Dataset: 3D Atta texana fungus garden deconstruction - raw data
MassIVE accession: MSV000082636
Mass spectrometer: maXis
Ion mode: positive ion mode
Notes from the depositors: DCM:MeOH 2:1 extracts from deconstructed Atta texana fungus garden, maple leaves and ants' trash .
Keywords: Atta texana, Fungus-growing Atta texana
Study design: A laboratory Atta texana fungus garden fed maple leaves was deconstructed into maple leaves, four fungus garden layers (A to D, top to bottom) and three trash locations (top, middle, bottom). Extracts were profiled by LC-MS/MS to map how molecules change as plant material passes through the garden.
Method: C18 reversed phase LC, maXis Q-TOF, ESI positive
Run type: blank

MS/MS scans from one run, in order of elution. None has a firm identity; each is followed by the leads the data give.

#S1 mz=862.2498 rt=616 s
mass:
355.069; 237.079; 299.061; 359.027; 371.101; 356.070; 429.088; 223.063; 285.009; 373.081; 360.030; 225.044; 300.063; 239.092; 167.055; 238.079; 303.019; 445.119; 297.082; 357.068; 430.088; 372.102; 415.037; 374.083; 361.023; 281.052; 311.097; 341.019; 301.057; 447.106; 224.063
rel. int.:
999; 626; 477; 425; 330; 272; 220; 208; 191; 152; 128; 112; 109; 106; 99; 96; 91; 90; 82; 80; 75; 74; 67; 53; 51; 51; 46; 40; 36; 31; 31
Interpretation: Reads as siloxane background ion.

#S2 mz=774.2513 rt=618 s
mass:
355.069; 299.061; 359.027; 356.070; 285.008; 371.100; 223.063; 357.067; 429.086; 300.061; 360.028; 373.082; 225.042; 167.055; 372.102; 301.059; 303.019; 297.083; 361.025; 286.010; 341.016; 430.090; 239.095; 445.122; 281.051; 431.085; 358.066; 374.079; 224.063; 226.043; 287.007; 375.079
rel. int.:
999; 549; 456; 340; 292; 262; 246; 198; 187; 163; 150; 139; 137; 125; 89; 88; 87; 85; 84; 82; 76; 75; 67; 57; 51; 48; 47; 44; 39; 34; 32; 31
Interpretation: Reads as siloxane background ion.

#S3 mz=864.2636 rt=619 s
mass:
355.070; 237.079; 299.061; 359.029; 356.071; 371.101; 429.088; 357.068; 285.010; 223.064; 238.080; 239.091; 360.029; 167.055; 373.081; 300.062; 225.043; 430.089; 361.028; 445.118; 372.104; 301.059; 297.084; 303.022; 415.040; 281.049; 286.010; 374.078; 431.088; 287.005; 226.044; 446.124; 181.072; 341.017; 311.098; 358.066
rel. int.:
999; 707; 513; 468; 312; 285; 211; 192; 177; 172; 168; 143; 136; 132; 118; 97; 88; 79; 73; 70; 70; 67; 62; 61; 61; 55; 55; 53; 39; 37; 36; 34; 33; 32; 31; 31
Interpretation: Reads as siloxane background ion.

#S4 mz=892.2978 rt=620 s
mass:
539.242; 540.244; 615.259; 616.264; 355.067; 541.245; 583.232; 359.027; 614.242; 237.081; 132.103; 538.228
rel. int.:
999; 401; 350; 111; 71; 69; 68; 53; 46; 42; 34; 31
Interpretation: Reads as siloxane background ion. A better scan would help confirm this.

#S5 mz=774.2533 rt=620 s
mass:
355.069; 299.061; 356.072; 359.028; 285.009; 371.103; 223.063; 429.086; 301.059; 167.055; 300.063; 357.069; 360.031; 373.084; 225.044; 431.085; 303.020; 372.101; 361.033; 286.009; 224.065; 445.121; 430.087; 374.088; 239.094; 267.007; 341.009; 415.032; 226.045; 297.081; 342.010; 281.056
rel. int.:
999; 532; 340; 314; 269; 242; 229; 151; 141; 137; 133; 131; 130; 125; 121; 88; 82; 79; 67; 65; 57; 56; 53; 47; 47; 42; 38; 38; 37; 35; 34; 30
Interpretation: Reads as siloxane background ion.

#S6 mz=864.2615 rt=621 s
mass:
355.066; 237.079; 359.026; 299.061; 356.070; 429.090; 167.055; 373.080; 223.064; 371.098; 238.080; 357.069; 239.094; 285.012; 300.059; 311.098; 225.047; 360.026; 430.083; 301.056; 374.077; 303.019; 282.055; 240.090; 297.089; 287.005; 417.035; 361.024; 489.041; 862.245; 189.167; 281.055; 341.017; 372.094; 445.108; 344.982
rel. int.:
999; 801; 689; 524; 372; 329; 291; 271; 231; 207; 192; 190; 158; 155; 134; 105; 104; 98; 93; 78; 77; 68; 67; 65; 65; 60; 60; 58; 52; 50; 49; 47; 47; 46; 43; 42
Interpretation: Reads as siloxane background ion.

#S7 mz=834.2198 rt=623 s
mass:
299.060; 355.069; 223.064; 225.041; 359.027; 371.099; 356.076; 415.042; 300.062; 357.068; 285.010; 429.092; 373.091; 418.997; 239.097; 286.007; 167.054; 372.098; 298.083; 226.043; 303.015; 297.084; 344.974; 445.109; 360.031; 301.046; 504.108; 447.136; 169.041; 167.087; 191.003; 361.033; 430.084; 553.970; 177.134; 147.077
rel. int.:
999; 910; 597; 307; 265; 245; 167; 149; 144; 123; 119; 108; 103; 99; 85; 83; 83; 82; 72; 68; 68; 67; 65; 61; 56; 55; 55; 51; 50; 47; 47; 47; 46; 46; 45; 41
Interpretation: Reads as siloxane background ion.

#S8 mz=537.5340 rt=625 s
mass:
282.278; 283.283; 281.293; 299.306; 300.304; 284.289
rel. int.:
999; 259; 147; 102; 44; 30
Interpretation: Tentatively N-[2-(hexadecanoylamino)ethyl]hexadecanamide, CCCCCCCCCCCCCCCC(=O)NCCNC(=O)CCCCCCCCCCCCCCC or a related isomer (C34H68N2O2, [M+H]+).
Fragment ions: 282.278: C18H36NO+; 299.306: C18H39N2O+
Candidates for C34H68N2O2 [M+H]+, with the chance of each: N-[2-(hexadecanoylamino)ethyl]hexadecanamide, CCCCCCCCCCCCCCCC(=O)NCCNC(=O)CCCCCCCCCCCCCCC, p=0.68; not listed, p=0.32

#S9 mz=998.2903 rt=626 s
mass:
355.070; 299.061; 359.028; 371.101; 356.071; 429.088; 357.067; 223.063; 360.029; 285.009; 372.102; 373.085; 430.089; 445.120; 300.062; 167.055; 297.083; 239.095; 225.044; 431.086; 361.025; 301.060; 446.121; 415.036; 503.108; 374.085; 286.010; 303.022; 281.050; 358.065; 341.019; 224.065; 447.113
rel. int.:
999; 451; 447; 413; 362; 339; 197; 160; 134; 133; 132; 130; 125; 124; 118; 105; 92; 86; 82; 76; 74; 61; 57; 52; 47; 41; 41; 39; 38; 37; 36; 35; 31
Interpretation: Reads as siloxane background ion.

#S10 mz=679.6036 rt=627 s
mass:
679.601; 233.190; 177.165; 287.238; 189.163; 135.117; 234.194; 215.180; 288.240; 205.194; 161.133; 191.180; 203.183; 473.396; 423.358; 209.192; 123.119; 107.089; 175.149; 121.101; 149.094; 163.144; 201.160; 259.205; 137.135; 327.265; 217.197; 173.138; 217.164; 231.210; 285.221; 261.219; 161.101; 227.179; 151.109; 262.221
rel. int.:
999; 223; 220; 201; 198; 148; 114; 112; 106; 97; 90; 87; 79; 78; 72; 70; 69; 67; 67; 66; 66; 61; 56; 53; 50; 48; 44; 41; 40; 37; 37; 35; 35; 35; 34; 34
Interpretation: Best ion formula, uncertain: C46H79O3+. A better scan would help confirm this.
Fragment ions: 121.101: C9H13+; 135.117: C10H15+; 161.133: C12H17+; 175.149: C13H19+; 177.165: C13H21+; 189.163: C14H21+; 191.180: C14H23+; 205.194: C15H25+; 215.180: C16H23+; 227.179: C17H23+; 231.210: C17H27+; 233.190: C16H25O+; 259.205: C18H27O+; 285.221: C20H29O+; 287.238: C20H31O+; 473.396: C31H53O3+; 679.601: precursor

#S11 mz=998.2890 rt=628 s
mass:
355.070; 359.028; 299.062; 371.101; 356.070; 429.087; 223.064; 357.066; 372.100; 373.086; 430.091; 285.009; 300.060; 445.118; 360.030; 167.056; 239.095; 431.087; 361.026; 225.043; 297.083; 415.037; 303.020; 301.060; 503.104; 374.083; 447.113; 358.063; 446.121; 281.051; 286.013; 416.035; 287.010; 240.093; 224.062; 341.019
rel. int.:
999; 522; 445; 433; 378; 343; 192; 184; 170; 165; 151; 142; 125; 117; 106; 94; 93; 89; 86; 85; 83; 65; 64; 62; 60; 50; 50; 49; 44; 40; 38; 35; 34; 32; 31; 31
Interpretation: Reads as siloxane background ion.

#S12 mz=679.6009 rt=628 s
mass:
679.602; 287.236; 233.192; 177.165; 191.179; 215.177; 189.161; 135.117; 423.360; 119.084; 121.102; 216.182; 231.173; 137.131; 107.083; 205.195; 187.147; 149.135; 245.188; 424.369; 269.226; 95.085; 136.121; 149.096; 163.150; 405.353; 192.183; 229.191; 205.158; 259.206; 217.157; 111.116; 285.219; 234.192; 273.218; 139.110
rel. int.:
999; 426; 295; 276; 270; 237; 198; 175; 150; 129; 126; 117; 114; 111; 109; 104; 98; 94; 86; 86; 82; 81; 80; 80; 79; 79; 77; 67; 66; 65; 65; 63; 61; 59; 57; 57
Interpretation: Best ion formula, uncertain: C46H79O3+. A better scan would help confirm this.

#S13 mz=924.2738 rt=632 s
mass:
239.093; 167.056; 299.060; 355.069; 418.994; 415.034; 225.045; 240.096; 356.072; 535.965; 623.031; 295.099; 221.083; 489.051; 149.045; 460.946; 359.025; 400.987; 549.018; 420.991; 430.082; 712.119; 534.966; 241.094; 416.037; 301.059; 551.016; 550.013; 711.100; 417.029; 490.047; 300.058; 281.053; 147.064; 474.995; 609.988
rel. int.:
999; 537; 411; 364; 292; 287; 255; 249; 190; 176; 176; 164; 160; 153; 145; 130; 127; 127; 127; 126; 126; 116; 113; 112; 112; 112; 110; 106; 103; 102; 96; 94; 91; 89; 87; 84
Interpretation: Reads as siloxane background ion.

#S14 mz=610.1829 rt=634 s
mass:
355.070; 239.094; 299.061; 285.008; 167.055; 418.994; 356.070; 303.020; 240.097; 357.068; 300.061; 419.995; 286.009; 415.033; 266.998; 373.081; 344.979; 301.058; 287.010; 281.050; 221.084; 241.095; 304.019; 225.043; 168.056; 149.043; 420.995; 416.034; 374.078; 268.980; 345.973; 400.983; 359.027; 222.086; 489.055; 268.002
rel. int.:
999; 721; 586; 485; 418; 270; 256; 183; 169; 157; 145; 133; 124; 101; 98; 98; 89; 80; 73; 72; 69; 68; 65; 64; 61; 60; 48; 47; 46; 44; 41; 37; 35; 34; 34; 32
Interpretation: Reads as siloxane background ion.

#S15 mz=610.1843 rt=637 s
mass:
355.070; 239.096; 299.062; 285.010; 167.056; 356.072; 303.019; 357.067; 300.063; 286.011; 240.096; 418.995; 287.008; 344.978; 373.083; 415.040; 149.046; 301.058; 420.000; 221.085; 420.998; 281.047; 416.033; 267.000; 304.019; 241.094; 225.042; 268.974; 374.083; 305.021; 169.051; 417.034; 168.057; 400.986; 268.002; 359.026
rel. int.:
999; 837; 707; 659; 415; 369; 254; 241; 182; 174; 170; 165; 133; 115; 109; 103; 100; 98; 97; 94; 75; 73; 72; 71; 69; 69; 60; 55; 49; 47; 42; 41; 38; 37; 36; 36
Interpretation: Reads as siloxane background ion.
